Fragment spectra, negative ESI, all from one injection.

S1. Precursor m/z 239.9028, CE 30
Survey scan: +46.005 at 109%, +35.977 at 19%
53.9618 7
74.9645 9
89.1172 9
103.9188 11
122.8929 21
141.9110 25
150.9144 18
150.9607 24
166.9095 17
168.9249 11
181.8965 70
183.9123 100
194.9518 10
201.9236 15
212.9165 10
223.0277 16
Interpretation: Likely inorganic or metal-containing ion. It comes off at 926 s.

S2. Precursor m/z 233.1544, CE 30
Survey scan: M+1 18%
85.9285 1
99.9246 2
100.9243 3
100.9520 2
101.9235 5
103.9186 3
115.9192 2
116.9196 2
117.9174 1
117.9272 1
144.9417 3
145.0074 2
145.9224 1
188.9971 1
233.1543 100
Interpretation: Likely inorganic or metal-containing ion. It comes off at 931 s.

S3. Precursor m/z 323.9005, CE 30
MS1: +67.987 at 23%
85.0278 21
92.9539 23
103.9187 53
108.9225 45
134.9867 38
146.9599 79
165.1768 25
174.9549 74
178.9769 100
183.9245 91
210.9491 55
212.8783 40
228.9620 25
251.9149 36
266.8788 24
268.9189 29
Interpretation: Likely inorganic or metal-containing ion. It comes off at 935 s.

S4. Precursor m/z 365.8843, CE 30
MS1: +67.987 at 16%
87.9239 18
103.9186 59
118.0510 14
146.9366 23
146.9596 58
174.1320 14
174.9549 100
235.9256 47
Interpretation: Likely inorganic or metal-containing ion. It comes off at 942 s.

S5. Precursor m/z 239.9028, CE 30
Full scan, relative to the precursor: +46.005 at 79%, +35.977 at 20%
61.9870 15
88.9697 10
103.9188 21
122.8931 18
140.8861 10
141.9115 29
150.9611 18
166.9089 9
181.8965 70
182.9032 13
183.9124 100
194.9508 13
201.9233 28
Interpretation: Likely inorganic or metal-containing ion. It comes off at 944 s.

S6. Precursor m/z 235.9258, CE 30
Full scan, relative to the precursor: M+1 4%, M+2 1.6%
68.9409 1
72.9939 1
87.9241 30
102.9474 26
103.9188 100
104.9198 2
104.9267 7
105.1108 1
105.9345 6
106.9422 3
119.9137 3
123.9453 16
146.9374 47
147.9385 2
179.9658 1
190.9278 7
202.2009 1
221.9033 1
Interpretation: Likely inorganic or metal-containing ion. It comes off at 946 s.

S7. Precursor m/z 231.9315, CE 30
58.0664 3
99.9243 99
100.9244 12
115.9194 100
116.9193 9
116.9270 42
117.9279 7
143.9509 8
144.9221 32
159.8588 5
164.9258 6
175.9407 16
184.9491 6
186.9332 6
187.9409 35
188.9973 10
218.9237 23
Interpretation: Likely inorganic or metal-containing ion. It comes off at 954 s.

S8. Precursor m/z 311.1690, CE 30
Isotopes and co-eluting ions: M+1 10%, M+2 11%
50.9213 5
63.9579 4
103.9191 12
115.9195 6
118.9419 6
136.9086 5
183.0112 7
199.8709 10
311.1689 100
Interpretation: Best ion formula, uncertain: C17H27O3S-. This scan alone may not settle the call. It comes off at 954 s.

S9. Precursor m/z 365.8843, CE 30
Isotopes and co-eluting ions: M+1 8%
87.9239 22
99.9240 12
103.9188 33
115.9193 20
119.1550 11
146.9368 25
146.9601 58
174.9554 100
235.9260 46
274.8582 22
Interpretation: Likely inorganic or metal-containing ion. It comes off at 958 s.

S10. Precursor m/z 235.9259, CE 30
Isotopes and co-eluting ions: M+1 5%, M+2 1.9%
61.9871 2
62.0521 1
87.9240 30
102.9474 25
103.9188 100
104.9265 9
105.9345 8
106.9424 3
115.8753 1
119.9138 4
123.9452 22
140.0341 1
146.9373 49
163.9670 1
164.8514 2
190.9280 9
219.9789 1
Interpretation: Likely inorganic or metal-containing ion. It comes off at 962 s.

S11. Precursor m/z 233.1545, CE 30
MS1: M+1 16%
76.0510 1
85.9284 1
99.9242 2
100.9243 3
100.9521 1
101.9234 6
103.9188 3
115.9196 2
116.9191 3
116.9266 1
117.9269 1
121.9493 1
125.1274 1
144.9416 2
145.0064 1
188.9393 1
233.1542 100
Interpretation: Likely inorganic or metal-containing ion. It comes off at 965 s.

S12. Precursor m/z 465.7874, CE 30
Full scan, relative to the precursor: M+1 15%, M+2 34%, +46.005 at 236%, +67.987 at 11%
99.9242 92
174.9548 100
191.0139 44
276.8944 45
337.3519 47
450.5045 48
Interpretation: Likely inorganic or metal-containing ion. It comes off at 965 s.

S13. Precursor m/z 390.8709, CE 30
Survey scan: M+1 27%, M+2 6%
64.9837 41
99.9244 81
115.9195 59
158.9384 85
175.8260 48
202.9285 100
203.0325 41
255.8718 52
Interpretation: Likely inorganic or metal-containing ion. It comes off at 965 s.

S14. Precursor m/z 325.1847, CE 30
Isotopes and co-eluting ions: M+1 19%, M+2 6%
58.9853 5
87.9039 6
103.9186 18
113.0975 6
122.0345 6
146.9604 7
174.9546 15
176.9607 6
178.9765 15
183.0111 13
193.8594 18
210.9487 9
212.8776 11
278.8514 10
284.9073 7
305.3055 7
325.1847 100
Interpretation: The ion is C18H29O3S-. This scan alone may not settle the call. It comes off at 971 s.

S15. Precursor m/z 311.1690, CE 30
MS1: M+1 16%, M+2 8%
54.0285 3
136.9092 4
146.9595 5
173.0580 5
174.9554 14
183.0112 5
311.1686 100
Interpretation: Likely formula C17H28O3S ([M-H]-, ion C17H27O3S-). It comes off at 971 s.

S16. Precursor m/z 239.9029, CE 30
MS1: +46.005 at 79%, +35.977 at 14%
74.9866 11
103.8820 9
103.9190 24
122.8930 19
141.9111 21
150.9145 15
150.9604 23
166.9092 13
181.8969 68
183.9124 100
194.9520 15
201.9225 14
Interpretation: Likely inorganic or metal-containing ion. It comes off at 976 s.

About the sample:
Organism listed for the study: Reticulitermes speratus
MS platform: Q Exactive
Sample metadata: tissue: King food; isolate: KF_MT552; organism: Reticulitermes speratus
Accession: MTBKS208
